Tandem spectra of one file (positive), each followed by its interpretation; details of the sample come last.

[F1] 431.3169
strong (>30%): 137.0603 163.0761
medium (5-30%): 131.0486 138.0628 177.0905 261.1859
Tentative composition C27H43O4+. The call may need more than this one scan. Confidence 0.61. Eluted at 545 s.
Peak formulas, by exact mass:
- m/z 137.0603 C8H9O2+
- m/z 163.0761 C10H11O2+
- m/z 261.1859 C17H25O2+

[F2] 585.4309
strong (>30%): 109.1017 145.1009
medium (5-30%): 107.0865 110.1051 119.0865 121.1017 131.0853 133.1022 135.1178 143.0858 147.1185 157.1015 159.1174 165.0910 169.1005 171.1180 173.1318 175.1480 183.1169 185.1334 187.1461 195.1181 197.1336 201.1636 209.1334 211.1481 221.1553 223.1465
Ion C40H57O3+, likely [M+H]+ of C40H56O3; structure open. Likely class: Prenol lipids. Confidence 0.82. Eluted at 548 s.
Ranked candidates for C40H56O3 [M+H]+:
- 0.24 Antheraxanthin, CC(C=CC=C(C)C=CC1=C(C)CC(O)CC1(C)C)=CC=CC=C(C)C=CC=C(C)C=CC12OC1(C)CC(O)CC2(C)C
- 0.21 capsanthin, CC(C=CC=C(C)C=CC(=O)C1(C)CC(O)CC1(C)C)=CC=CC=C(C)C=CC=C(C)C=CC1=C(C)CC(O)CC1(C)C
- 0.04 CC(=O)CCCC(C)(C)C(=O)C=CC(C)=CC=CC(C)=CC=CC=C(C)C=CC=C(C)C=CC12OC1(C)CCCC2(C)C
- 0.51 something else
Peak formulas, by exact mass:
- m/z 107.0865 C8H11+
- m/z 109.1017 C8H13+
- m/z 119.0865 C9H11+
- m/z 121.1017 C9H13+
- m/z 131.0853 C10H11+
- m/z 133.1022 C10H13+
- m/z 135.1178 C10H15+
- m/z 143.0858 C11H11+
- m/z 145.1009 C11H13+
- m/z 157.1015 C12H13+
- m/z 159.1174 C12H15+
- m/z 165.0910 C10H13O2+
- m/z 171.1180 C13H15+
- m/z 175.1480 C13H19+
- m/z 183.1169 C14H15+
- m/z 185.1334 C14H17+
- m/z 195.1181 C15H15+
- m/z 197.1336 C15H17+
- m/z 209.1334 C16H17+
- m/z 211.1481 C16H19+
- m/z 221.1553 C14H21O2+

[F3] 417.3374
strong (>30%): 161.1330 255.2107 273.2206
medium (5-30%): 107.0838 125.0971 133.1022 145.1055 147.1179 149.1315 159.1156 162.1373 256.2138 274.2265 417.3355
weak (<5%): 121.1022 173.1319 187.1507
Fragments with one fitting formula: 161.1330 C12H17+, 147.1179 C11H15+, 133.1022 C10H13+, 125.0971 C8H13O+. Eluted at 550 s.

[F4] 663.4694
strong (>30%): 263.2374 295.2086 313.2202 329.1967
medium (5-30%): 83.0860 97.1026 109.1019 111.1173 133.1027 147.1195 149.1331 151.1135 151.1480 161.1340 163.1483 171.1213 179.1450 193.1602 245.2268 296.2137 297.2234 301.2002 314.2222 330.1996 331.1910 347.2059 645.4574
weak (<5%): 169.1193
Fragments with one fitting formula: 163.1483 C12H19+, 149.1331 C11H17+, 111.1173 C8H15+, 109.1019 C8H13+, 83.0860 C6H11+. Eluted at 557 s.

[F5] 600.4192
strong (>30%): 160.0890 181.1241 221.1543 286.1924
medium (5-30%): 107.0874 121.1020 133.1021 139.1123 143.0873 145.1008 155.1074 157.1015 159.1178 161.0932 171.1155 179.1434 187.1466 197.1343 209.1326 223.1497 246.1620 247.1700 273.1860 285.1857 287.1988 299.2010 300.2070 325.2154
Fragments with one fitting formula: 159.1178 C12H15+, 157.1015 C12H13+, 155.1074 C9H15O2+, 139.1123 C9H15O+, 133.1021 C10H13+, 121.1020 C9H13+. Eluted at 562 s.

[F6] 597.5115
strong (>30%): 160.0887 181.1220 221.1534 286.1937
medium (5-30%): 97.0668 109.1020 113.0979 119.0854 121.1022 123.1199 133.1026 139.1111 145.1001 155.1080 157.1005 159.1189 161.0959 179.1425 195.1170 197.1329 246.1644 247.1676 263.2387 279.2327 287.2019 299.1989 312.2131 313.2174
Fragments with one fitting formula: 121.1022 C9H13+, 119.0854 C9H11+, 109.1020 C8H13+. Eluted at 566 s.

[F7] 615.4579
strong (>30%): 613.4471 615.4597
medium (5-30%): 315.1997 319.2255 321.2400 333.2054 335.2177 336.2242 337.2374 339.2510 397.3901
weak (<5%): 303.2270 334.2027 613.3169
Tentative composition C36H64NaO6+. A better scan would help confirm this. Eluted at 569 s.

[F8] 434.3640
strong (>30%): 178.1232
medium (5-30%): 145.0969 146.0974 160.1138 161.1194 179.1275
Ion C27H48NO3+, likely [M+H]+ of C27H47NO3; structure open. Confidence 0.78. Eluted at 586 s.
Peak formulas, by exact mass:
- m/z 146.0974 C10H12N+
- m/z 178.1232 C11H16NO+

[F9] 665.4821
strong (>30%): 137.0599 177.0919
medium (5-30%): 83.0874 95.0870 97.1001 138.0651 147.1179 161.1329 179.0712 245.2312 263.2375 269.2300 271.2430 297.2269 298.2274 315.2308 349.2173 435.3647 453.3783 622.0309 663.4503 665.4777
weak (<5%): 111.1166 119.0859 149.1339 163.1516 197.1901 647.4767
Fragments with one fitting formula: 161.1329 C12H17+, 147.1179 C11H15+. Eluted at 589 s.

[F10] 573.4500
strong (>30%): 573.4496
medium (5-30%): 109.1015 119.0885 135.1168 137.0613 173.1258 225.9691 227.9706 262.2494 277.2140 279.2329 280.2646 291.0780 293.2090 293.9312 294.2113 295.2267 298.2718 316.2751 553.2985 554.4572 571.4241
Tentative composition C34H62NaO5+. Another ion of the same compound would help confirm this. Eluted at 591 s.

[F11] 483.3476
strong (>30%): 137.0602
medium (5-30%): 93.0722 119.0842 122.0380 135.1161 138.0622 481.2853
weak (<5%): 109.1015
Ranked ion formulas (unconfirmed): C31H47O4+ (score 0.17, explains 41%). Eluted at 593 s.

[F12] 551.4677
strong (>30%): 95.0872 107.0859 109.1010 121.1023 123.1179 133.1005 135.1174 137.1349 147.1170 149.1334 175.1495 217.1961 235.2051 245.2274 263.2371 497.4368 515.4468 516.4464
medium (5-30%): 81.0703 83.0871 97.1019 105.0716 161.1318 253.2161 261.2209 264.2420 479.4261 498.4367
Tentative composition C34H63O5+. Eluted at 598 s.
Peak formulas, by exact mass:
- m/z 81.0703 C6H9+
- m/z 97.1019 C7H13+
- m/z 107.0859 C8H11+
- m/z 109.1010 C8H13+
- m/z 121.1023 C9H13+
- m/z 123.1179 C9H15+
- m/z 135.1174 C10H15+
- m/z 147.1170 C11H15+
- m/z 149.1334 C11H17+
- m/z 175.1495 C13H19+
- m/z 217.1961 C16H25+
- m/z 245.2274 C18H29+
- m/z 263.2371 C18H31O+
- m/z 479.4261 C34H55O+ (loss of H8O4)
- m/z 497.4368 C34H57O2+ (loss of 3 H2O)
- m/z 515.4468 C34H59O3+ (loss of 2 H2O)

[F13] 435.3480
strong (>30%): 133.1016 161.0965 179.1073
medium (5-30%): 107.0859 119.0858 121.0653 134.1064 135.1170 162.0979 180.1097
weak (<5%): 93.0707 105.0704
Tentatively 3-O-palmitoylloliolide, CCCCCCCCCCCCCCCC(=O)OC1CC(C)(C)C2=CC(=O)OC2(C)C1 or a related isomer (C27H46O4, [M+H]+). Confidence 0.52. Eluted at 606 s.
Ranked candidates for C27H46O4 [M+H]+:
- 0.52 3-O-palmitoylloliolide, CCCCCCCCCCCCCCCC(=O)OC1CC(C)(C)C2=CC(=O)OC2(C)C1
- 0.48 something else
Peak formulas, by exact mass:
- m/z 93.0707 C7H9+
- m/z 105.0704 C8H9+
- m/z 107.0859 C8H11+
- m/z 119.0858 C9H11+
- m/z 121.0653 C8H9O+
- m/z 133.1016 C10H13+
- m/z 135.1170 C10H15+
- m/z 161.0965 C11H13O+
- m/z 179.1073 C11H15O2+

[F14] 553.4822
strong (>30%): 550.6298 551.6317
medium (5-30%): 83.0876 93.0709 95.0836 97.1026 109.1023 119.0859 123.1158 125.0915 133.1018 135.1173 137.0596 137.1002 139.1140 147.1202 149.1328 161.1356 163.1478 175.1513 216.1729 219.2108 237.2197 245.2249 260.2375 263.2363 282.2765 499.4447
Fragments with one fitting formula: 149.1328 C11H17+, 135.1173 C10H15+, 133.1018 C10H13+, 119.0859 C9H11+. Eluted at 612 s.

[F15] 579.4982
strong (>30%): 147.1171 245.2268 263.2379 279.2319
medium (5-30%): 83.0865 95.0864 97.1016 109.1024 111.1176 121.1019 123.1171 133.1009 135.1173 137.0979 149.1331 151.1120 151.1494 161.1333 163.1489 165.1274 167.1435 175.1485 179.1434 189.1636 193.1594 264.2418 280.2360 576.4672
Tentative composition C36H67O5+. Confidence 0.52. Eluted at 614 s.
Ranked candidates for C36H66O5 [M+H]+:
- 0.16 CCCCCCC(O)CC=CCCCCCCCC(=O)OC(CC=CCCCCCCCC(=O)O)CCCCCC
- 0.07 CCCCCCC(O)CC=CCCCCCCCC(=O)OC(=O)CCCCCCCC=CCC(O)CCCCCC
- 0.05 CCCCCCC(CC=CCCCCCCCC(=O)O)OC(CC=CCCCCCCCC(=O)O)CCCCCC
- 0.03 10-[(Z)-10-hydroxyoctadec-12-enoyl]oxyoctadec-12-enoic acid, CCCCCC=CCC(O)CCCCCCCCC(=O)OC(CC=CCCCCC)CCCCCCCCC(=O)O
- 0.69 something else
Peak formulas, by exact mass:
- m/z 83.0865 C6H11+
- m/z 95.0864 C7H11+
- m/z 97.1016 C7H13+
- m/z 109.1024 C8H13+
- m/z 111.1176 C8H15+
- m/z 121.1019 C9H13+
- m/z 123.1171 C9H15+
- m/z 133.1009 C10H13+
- m/z 135.1173 C10H15+
- m/z 147.1171 C11H15+
- m/z 149.1331 C11H17+
- m/z 151.1120 C10H15O+
- m/z 151.1494 C11H19+
- m/z 161.1333 C12H17+
- m/z 163.1489 C12H19+
- m/z 165.1274 C11H17O+
- m/z 167.1435 C11H19O+
- m/z 175.1485 C13H19+
- m/z 179.1434 C12H19O+
- m/z 189.1636 C14H21+
- m/z 193.1594 C13H21O+
- m/z 245.2268 C18H29+
- m/z 263.2379 C18H31O+
- m/z 279.2319 C18H31O2+

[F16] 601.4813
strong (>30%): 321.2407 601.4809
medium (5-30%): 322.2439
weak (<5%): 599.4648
Ion C36H66NaO5+, likely [M+Na]+ of C36H66O5; structure open. Confidence 0.74. Eluted at 619 s.
Ranked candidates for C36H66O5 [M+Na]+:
- 0.07 CCCCCCC(O)CC=CCCCCCCCC(=O)OC(=O)CCCCCCCC=CCC(O)CCCCCC
- 0.06 12-[(12R)-12-hydroxyoctadec-9-enoyl]oxyoctadec-2-enoic acid, CCCCCCC(O)CC=CCCCCCCCC(=O)OC(CCCCCC)CCCCCCCCC=CC(=O)O
- 0.87 something else
Peak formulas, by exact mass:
- m/z 321.2407 C18H34NaO3+
- m/z 601.4809 C36H66NaO5+ (precursor)

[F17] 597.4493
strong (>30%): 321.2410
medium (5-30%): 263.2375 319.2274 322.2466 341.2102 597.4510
Ion C36H62NaO5+, likely [M+Na]+ of C36H62O5; structure open. A better scan would help confirm this. Confidence 0.83. Eluted at 623 s.
Peak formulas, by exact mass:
- m/z 263.2375 C18H31O+
- m/z 319.2274 C20H31O3+
- m/z 321.2410 C18H34NaO3+
- m/z 341.2102 C20H30NaO3+
- m/z 597.4510 C36H62NaO5+ (precursor)

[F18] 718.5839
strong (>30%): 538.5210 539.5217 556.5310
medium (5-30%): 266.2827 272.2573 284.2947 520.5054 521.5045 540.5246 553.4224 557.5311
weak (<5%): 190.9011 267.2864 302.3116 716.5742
Likely the lipid HexCer 34:0;O3 (C40H79NO9, [M+H]+). Confidence 0.76. Eluted at 629 s.
Peak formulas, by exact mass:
- m/z 538.5210 C34H68NO3+
- m/z 556.5310 C34H70NO4+
- m/z 557.5311 C38H69O2+

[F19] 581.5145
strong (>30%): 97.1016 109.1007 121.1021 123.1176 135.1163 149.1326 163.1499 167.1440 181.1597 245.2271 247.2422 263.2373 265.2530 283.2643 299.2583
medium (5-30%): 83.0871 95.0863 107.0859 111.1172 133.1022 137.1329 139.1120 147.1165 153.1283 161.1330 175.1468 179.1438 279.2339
Tentatively 12-[(Z,12R)-12-hydroxyoctadec-9-enoyl]oxyoctadecanoic acid, CCCCCCC(O)CC=CCCCCCCCC(=O)OC(CCCCCC)CCCCCCCCCCC(=O)O or a related isomer (C36H68O5, [M+H]+). Confidence 0.51. Eluted at 637 s.
Ranked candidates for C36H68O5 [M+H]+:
- 0.23 12-[(Z,12R)-12-hydroxyoctadec-9-enoyl]oxyoctadecanoic acid, CCCCCCC(O)CC=CCCCCCCCC(=O)OC(CCCCCC)CCCCCCCCCCC(=O)O
- 0.77 something else
Peak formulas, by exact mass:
- m/z 95.0863 C7H11+
- m/z 97.1016 C7H13+
- m/z 107.0859 C8H11+
- m/z 109.1007 C8H13+
- m/z 111.1172 C8H15+
- m/z 121.1021 C9H13+
- m/z 123.1176 C9H15+
- m/z 133.1022 C10H13+
- m/z 137.1329 C10H17+
- m/z 139.1120 C9H15O+
- m/z 147.1165 C11H15+
- m/z 149.1326 C11H17+
- m/z 153.1283 C10H17O+
- m/z 161.1330 C12H17+
- m/z 167.1440 C11H19O+
- m/z 179.1438 C12H19O+
- m/z 181.1597 C12H21O+
- m/z 245.2271 C18H29+
- m/z 247.2422 C18H31+
- m/z 263.2373 C18H31O+
- m/z 265.2530 C18H33O+
- m/z 279.2339 C18H31O2+
- m/z 283.2643 C18H35O2+
- m/z 299.2583 C18H35O3+

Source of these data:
Source given for the study: food metagenome
Acquired on: maXis
Study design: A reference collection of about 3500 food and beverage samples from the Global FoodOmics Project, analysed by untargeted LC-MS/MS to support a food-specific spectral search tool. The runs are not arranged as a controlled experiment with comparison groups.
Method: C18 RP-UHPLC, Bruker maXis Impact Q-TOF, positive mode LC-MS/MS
Extract: ethanol
Material: food and beverage
Data set: Global Foodomics dataset 3500
Repository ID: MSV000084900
